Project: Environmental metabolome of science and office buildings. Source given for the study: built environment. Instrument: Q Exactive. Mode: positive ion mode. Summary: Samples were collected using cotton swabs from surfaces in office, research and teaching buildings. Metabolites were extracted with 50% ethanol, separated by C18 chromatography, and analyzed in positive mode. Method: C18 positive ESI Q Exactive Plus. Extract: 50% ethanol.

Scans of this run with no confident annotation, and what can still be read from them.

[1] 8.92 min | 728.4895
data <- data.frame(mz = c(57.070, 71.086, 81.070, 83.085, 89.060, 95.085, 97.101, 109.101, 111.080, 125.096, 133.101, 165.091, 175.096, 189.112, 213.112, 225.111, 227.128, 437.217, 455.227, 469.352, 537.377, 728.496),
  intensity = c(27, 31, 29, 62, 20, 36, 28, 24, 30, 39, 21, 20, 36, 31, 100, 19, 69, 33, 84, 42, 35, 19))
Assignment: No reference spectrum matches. No formula scored well. By mass alone: 165.091 C10H13O2+, 133.101 C10H13+, 111.080 C7H11O+, 109.101 C8H13+, 97.101 C7H13+, 95.085 C7H11+, 89.060 C4H9O2+, 83.085 C6H11+, 81.070 C6H9+, 71.086 C5H11+, 57.070 C4H9+. Possible markers: 89.060 (polyethylene glycol unit).

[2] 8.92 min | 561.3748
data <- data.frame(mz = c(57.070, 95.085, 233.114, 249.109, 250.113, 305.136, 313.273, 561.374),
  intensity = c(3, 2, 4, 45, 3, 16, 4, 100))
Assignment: Ion formula probably C31H54NaO7+. (p = 0.69).
Fragment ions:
  57.070 C4H9+
  95.085 C7H11+
  233.114 C12H18NaO3+
  249.109 C12H18NaO4+
  305.136 C15H22NaO5+
  313.273 C19H37O3+
  561.374 C31H54NaO7+ (precursor)

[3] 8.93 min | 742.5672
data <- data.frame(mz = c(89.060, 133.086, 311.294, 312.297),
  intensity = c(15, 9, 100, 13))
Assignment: Tentatively CCCCCCCCCCCCCCCCCC(=O)OCCOCCOCCOCCOCCOCCOCCOCCOCCOCCO or a related isomer (C38H76O12, [M+NH4]+). Likely class: Fatty Acyls. (p = 0.68).
Fragment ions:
  89.060 C4H9O2+
  133.086 C6H13O3+
  311.294 C20H39O2+
Ranked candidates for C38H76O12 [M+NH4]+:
  CCCCCCCCCCCCCCCCCC(=O)OCCOCCOCCOCCOCCOCCOCCOCCOCCOCCO, p=0.68
  none of these, p=0.32

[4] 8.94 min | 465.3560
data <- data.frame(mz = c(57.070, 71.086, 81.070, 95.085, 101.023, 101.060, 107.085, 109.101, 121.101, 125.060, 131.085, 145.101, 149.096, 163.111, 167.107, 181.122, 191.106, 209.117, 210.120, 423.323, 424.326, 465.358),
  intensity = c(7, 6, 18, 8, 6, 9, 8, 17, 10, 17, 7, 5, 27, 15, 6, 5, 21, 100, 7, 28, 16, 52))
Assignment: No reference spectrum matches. Ranked ion formulas (unconfirmed): C28H49O5+ (score 0.41, explains 84%). By mass alone: 167.107 C10H15O2+, 163.111 C11H15O+, 149.096 C10H13O+, 145.101 C11H13+, 131.085 C10H11+, 125.060 C7H9O2+, 109.101 C8H13+, 107.085 C8H11+, 101.060 C5H9O2+, 101.023 C4H5O3+, 95.085 C7H11+, 81.070 C6H9+, 71.086 C5H11+, 57.070 C4H9+.

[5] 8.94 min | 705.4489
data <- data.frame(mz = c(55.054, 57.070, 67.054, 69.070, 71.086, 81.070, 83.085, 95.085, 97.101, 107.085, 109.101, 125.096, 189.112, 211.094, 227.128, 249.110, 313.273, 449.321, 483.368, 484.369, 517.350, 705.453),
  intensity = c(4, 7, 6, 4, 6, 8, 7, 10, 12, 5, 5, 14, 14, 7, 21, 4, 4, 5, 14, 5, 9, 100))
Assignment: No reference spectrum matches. No formula scored well. By mass alone: 109.101 C8H13+, 107.085 C8H11+, 97.101 C7H13+, 95.085 C7H11+, 83.085 C6H11+, 81.070 C6H9+, 71.086 C5H11+, 69.070 C5H9+, 67.054 C5H7+, 57.070 C4H9+, 55.054 C4H7+.

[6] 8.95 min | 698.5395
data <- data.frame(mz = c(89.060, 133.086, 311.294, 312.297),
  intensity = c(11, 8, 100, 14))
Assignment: [M+NH4]+ of C36H72O11; probably CCCCCCCCCCCCCCCCCC(=O)OCCOCCOCCOCCOCCOCCOCCOCCOCCO or a near isomer. Likely class: Fatty Acyls. (p = 0.74).
Fragment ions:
  89.060 C4H9O2+
  133.086 C6H13O3+
  311.294 C20H39O2+
Ranked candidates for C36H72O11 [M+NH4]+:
  CCCCCCCCCCCCCCCCCC(=O)OCCOCCOCCOCCOCCOCCOCCOCCOCCO, p=0.74
  none of these, p=0.26

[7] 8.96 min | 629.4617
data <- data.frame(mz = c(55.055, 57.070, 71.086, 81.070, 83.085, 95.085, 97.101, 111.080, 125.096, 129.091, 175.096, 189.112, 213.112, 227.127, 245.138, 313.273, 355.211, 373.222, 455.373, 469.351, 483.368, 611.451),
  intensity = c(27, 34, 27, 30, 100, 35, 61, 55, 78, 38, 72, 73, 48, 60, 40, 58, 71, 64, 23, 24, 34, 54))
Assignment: Ion formula probably C35H65O9+.
Fragment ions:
  55.055 C4H7+
  57.070 C4H9+
  71.086 C5H11+
  81.070 C6H9+
  83.085 C6H11+
  95.085 C7H11+
  97.101 C7H13+
  111.080 C7H11O+
  129.091 C7H13O2+
  175.096 C8H15O4+
  189.112 C9H17O4+
  213.112 C11H17O4+
  227.127 C12H19O4+
  245.138 C12H21O5+
  313.273 C19H37O3+
  355.211 C19H31O6+
  373.222 C19H33O7+
  455.373 C27H51O5+
  469.351 C27H49O6+
  483.368 C28H51O6+
  611.451 C35H63O8+ loss of H2O

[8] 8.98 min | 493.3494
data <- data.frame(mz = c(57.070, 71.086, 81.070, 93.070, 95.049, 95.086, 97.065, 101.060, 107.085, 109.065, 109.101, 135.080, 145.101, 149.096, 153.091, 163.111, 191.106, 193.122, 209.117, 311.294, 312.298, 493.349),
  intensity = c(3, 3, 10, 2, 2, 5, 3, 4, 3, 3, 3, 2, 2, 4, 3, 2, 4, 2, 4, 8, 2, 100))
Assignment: Ion formula probably C27H50NaO6+. A better scan would help confirm this. (p = 0.81).
Fragment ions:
  57.070 C4H9+
  71.086 C5H11+
  81.070 C6H9+
  93.070 C7H9+
  95.049 C6H7O+
  95.086 C7H11+
  97.065 C6H9O+
  101.060 C5H9O2+
  107.085 C8H11+
  109.065 C7H9O+
  109.101 C8H13+
  135.080 C9H11O+
  145.101 C11H13+
  149.096 C10H13O+
  153.091 C9H13O2+
  163.111 C11H15O+
  191.106 C12H15O2+
  193.122 C12H17O2+
  209.117 C12H17O3+
  311.294 C20H39O2+
  493.349 C27H50NaO6+ (precursor)

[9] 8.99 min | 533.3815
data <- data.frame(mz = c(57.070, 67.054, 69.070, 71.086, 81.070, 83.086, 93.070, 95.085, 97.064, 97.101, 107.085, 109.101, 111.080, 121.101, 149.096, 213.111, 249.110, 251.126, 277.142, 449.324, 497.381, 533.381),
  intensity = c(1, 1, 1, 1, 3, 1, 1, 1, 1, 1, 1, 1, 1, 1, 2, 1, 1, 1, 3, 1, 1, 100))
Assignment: C30H54NaO6+; most likely C30H54O6 as [M+Na]+. No structure assigned. A better scan would help confirm this. (p = 0.85).
Fragment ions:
  57.070 C4H9+
  67.054 C5H7+
  69.070 C5H9+
  71.086 C5H11+
  81.070 C6H9+
  83.086 C6H11+
  93.070 C7H9+
  95.085 C7H11+
  97.064 C6H9O+
  97.101 C7H13+
  107.085 C8H11+
  109.101 C8H13+
  111.080 C7H11O+
  149.096 C10H13O+
  213.111 C11H17O4+
  249.110 C12H18NaO4+
  251.126 C12H20NaO4+
  277.142 C16H21O4+
  533.381 C30H54NaO6+ (precursor)

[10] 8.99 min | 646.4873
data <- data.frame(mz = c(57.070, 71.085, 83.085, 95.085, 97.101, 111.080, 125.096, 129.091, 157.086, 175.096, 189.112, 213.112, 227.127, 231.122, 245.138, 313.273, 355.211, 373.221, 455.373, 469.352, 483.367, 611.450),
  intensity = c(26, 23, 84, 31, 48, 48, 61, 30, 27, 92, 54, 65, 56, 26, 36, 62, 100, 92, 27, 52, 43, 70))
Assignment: Ion formula probably C35H68NO9+.
Fragment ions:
  57.070 C4H9+
  71.085 C5H11+
  83.085 C6H11+
  95.085 C7H11+
  97.101 C7H13+
  111.080 C7H11O+
  129.091 C7H13O2+
  157.086 C8H13O3+
  175.096 C8H15O4+
  189.112 C9H17O4+
  213.112 C11H17O4+
  227.127 C12H19O4+
  231.122 C11H19O5+
  245.138 C12H21O5+
  313.273 C19H37O3+
  355.211 C19H31O6+
  373.221 C19H33O7+
  455.373 C27H51O5+
  469.352 C27H49O6+
  483.367 C28H51O6+
  611.450 C35H63O8+ loss of H2O + NH3

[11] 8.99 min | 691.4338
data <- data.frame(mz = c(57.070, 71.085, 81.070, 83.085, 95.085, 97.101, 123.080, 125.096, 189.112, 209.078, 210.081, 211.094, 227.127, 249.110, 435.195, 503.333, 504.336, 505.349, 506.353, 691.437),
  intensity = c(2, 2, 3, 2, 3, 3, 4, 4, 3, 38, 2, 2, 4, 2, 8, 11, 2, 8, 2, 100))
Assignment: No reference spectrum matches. No formula scored well. By mass alone: 123.080 C8H11O+, 97.101 C7H13+, 95.085 C7H11+, 81.070 C6H9+, 57.070 C4H9+.

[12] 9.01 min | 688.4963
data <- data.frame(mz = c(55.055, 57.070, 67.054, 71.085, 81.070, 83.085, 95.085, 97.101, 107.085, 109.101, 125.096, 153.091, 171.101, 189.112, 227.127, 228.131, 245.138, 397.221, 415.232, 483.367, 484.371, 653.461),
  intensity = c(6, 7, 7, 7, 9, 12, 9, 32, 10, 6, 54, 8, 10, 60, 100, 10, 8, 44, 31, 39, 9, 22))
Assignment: Ion formula probably C37H70NO10+.
Fragment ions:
  55.055 C4H7+
  57.070 C4H9+
  67.054 C5H7+
  71.085 C5H11+
  81.070 C6H9+
  83.085 C6H11+
  95.085 C7H11+
  97.101 C7H13+
  107.085 C8H11+
  109.101 C8H13+
  153.091 C9H13O2+
  171.101 C9H15O3+
  189.112 C9H17O4+
  227.127 C12H19O4+
  245.138 C12H21O5+
  415.232 C21H35O8+
  483.367 C28H51O6+
  653.461 C37H65O9+ loss of H2O + NH3

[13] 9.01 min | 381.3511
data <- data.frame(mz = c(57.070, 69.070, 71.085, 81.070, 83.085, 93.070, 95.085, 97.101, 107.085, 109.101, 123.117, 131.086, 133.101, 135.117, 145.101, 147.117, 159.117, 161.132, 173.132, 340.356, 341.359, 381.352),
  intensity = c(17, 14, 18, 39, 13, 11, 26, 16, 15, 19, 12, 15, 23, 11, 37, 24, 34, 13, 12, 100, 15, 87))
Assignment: C28H45+; most likely C28H48O2 as [M+H-2H2O]+. No structure assigned. Likely class: Steroids and steroid derivatives. (p = 0.81).
Fragment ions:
  57.070 C4H9+
  69.070 C5H9+
  71.085 C5H11+
  81.070 C6H9+
  83.085 C6H11+
  93.070 C7H9+
  95.085 C7H11+
  97.101 C7H13+
  107.085 C8H11+
  109.101 C8H13+
  123.117 C9H15+
  131.086 C10H11+
  133.101 C10H13+
  135.117 C10H15+
  145.101 C11H13+
  147.117 C11H15+
  159.117 C12H15+
  161.132 C12H17+
  173.132 C13H17+
  381.352 C28H45+ (precursor)
Ranked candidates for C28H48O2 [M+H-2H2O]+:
  CC(C)C(C)CCC(C)C1CCC2C3C(O)C=C4CC(O)CCC4(C)C3CCC12C, p=0.10
  none of these, p=0.90

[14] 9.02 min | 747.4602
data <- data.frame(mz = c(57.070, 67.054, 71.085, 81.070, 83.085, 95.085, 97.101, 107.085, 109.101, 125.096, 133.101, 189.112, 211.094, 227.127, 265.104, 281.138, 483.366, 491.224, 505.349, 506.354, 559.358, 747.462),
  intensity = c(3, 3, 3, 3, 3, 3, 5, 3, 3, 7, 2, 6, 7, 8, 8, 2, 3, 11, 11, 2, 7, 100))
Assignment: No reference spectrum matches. No formula scored well. By mass alone: 133.101 C10H13+, 109.101 C8H13+, 107.085 C8H11+, 97.101 C7H13+, 95.085 C7H11+, 83.085 C6H11+, 81.070 C6H9+, 71.085 C5H11+, 67.054 C5H7+, 57.070 C4H9+.

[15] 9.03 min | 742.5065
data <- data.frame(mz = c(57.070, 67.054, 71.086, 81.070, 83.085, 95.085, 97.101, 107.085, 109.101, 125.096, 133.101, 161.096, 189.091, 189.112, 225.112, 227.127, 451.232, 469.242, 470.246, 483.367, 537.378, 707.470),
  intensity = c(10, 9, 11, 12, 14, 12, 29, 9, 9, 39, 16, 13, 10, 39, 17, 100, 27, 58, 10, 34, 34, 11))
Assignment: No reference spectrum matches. Ranked ion formulas (unconfirmed): C40H72NO11+ (score 0.15, explains 91%). Mass differences fit H2O + NH3 to 707.470. By mass alone: 133.101 C10H13+, 109.101 C8H13+, 107.085 C8H11+, 97.101 C7H13+, 95.085 C7H11+, 83.085 C6H11+, 81.070 C6H9+, 71.086 C5H11+, 67.054 C5H7+, 57.070 C4H9+.

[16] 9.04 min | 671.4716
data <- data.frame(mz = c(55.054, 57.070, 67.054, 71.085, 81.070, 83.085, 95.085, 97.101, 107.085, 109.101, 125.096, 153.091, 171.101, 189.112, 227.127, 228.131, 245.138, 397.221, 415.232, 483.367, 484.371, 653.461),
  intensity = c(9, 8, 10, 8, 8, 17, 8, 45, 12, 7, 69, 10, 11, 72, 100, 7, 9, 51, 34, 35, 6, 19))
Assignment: Ion formula probably C37H67O10+.
Fragment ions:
  55.054 C4H7+
  57.070 C4H9+
  67.054 C5H7+
  71.085 C5H11+
  81.070 C6H9+
  83.085 C6H11+
  95.085 C7H11+
  97.101 C7H13+
  107.085 C8H11+
  109.101 C8H13+
  153.091 C9H13O2+
  171.101 C9H15O3+
  189.112 C9H17O4+
  227.127 C12H19O4+
  245.138 C12H21O5+
  397.221 C21H33O7+
  415.232 C21H35O8+
  483.367 C28H51O6+
  653.461 C37H65O9+ loss of H2O

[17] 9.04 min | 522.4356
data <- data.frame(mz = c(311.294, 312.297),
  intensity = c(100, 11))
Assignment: The ion is C28H60NO7+. Some main peaks are unassigned, so the spectrum may be mixed.

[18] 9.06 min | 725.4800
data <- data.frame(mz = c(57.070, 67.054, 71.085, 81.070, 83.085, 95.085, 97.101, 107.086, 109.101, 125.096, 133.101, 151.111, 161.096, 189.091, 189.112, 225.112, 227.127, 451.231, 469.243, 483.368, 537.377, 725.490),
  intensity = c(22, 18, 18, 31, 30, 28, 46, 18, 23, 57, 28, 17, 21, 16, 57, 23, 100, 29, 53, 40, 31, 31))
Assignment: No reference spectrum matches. Ranked ion formulas (unconfirmed): C40H69O11+ (score 0.10, explains 100%). By mass alone: 151.111 C10H15O+, 133.101 C10H13+, 109.101 C8H13+, 107.086 C8H11+, 97.101 C7H13+, 95.085 C7H11+, 83.085 C6H11+, 81.070 C6H9+, 71.085 C5H11+, 67.054 C5H7+, 57.070 C4H9+.

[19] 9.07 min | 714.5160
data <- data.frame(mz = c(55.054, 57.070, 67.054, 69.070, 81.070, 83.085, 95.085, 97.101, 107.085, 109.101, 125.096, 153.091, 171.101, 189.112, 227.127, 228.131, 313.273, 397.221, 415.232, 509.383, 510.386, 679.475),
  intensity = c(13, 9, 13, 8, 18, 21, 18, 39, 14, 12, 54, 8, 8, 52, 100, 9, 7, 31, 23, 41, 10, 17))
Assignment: Ion formula probably C39H72NO10+.
Fragment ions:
  55.054 C4H7+
  57.070 C4H9+
  67.054 C5H7+
  69.070 C5H9+
  81.070 C6H9+
  83.085 C6H11+
  95.085 C7H11+
  97.101 C7H13+
  107.085 C8H11+
  109.101 C8H13+
  153.091 C9H13O2+
  171.101 C9H15O3+
  189.112 C9H17O4+
  227.127 C12H19O4+
  313.273 C19H37O3+
  397.221 C21H33O7+
  415.232 C21H35O8+
  509.383 C30H53O6+

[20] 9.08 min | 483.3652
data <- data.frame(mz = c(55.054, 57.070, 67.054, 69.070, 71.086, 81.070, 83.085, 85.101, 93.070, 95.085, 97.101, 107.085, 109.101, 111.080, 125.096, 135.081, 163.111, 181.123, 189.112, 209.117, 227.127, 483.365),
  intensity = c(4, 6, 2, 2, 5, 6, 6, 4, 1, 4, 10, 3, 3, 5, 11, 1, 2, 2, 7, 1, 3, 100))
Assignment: C26H52NaO6+; most likely C26H52O6 as [M+Na]+. No structure assigned. Likely class: Fatty Acyls. This ion alone may not settle the call. (p = 0.88).
Fragment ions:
  55.054 C4H7+
  57.070 C4H9+
  67.054 C5H7+
  69.070 C5H9+
  71.086 C5H11+
  81.070 C6H9+
  83.085 C6H11+
  85.101 C6H13+
  93.070 C7H9+
  95.085 C7H11+
  97.101 C7H13+
  107.085 C8H11+
  109.101 C8H13+
  111.080 C7H11O+
  135.081 C9H11O+
  163.111 C11H15O+
  181.123 C11H17O2+
  189.112 C9H17O4+
  209.117 C12H17O3+
  227.127 C12H19O4+
  483.365 C26H52NaO6+ (precursor)

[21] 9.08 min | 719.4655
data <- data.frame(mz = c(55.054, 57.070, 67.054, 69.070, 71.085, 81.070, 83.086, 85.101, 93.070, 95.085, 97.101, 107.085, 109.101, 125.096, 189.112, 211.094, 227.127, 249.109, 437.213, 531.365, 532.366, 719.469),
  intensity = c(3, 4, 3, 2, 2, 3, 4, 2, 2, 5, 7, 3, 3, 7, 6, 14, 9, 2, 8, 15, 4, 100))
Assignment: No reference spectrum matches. No formula scored well. By mass alone: 109.101 C8H13+, 107.085 C8H11+, 97.101 C7H13+, 95.085 C7H11+, 93.070 C7H9+, 85.101 C6H13+, 83.086 C6H11+, 81.070 C6H9+, 71.085 C5H11+, 69.070 C5H9+, 67.054 C5H7+, 57.070 C4H9+, 55.054 C4H7+.

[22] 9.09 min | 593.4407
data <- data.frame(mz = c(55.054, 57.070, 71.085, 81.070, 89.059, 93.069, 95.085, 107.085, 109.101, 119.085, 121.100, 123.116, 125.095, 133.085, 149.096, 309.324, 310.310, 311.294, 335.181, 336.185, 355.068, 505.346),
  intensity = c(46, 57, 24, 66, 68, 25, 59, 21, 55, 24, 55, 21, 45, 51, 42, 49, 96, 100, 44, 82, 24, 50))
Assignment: Ion formula probably C35H61O7+. (p = 0.59).
Fragment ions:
  55.054 C4H7+
  57.070 C4H9+
  71.085 C5H11+
  81.070 C6H9+
  93.069 C7H9+
  95.085 C7H11+
  107.085 C8H11+
  109.101 C8H13+
  119.085 C9H11+
  123.116 C9H15+
  149.096 C10H13O+
  311.294 C20H39O2+
Ranked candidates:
  CCCCCCCCCCCCC(O)C1CCC(C(O)CCCCCC(=O)CC2CCC(CC3=CC(C)OC3=O)O2)O1 as [M+H]+, p=0.06
  CCCCCCCCCCC(O)C1CCC(C(O)CCC(O)C2CCC(CCCCCC(O)CC3=CC(C)OC3=O)O2)O1 as [M+H-H2O]+, p=0.05
  none of these, p=0.89
